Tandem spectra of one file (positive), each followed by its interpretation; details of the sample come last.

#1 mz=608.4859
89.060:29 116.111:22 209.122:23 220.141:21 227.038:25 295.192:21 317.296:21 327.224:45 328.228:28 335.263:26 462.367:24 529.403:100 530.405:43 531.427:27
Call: Best ion formula, uncertain: C34H67NNaO6+. This ion alone may not settle the call. Much of the strong signal is not assigned to this ion. Elutes at 8.1 min.

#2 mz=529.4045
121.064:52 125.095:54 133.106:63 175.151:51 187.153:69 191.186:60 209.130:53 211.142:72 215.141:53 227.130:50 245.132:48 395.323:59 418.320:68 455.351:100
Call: Best ion formula, uncertain: C28H58NaO7+. This ion alone may not settle the call. Much of the strong signal is not assigned to this ion. Elutes at 8.2 min.

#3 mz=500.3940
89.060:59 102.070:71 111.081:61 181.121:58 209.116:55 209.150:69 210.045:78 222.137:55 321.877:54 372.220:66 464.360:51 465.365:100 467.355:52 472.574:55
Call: By mass alone: 111.081 C7H11O+, 89.060 C4H9O2+. Commonly read as 89.060 (polyethylene glycol unit), though other structures fit. Elutes at 8.4 min.

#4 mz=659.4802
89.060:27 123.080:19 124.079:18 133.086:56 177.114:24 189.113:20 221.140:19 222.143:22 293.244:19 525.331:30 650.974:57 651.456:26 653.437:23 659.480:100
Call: By mass alone: 89.060 C4H9O2+. Commonly read as 89.060 (polyethylene glycol unit), though other structures fit. Elutes at 8.5 min.

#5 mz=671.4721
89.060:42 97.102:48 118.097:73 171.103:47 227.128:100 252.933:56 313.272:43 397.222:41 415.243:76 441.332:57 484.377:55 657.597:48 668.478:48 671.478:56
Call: Best ion formula, uncertain: C37H67O10+. This spectrum alone may not be enough to confirm it. Elutes at 8.5 min.

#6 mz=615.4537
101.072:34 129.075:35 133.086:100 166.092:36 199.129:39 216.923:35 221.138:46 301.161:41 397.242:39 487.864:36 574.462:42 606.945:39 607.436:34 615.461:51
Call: By mass alone: 101.072 C4H9N2O+. Elutes at 8.5 min.

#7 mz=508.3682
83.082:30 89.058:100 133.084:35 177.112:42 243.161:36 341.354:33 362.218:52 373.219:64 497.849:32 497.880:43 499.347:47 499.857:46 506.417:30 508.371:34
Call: By mass alone: 89.058 C4H9O2+. Commonly read as 89.058 (polyethylene glycol unit), though other structures fit. Elutes at 8.6 min.

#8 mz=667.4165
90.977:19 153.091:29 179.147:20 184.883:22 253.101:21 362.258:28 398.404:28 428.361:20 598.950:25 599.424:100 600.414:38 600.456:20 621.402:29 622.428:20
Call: Not annotated. Elutes at 8.6 min.

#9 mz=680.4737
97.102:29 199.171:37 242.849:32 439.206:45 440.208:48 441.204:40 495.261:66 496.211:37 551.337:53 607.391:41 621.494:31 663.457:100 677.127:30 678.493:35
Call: Best ion formula, uncertain: C42H67NO4P+. This scan alone may not settle the call. Elutes at 9.0 min.

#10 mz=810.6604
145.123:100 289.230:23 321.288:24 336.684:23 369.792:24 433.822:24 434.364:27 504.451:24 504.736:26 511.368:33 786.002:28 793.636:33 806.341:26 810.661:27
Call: Best ion formula, uncertain: C51H88NO6+. Much of the strong signal is not assigned to this ion. Elutes at 9.2 min.

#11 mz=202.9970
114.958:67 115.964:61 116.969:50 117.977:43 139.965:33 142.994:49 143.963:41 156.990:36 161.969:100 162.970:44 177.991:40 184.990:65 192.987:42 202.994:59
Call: Precursor loses CH2O2 to 156.990. Elutes at 10.0 min.

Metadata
Organism: Homo sapiens
Instrument: maXis
Treatment: common beauty products applied
Method: C18 positive ESI, maXis Q-TOF
Time: week 6.5
Clinical group: healthy
Material: skin swab, Foot
Study: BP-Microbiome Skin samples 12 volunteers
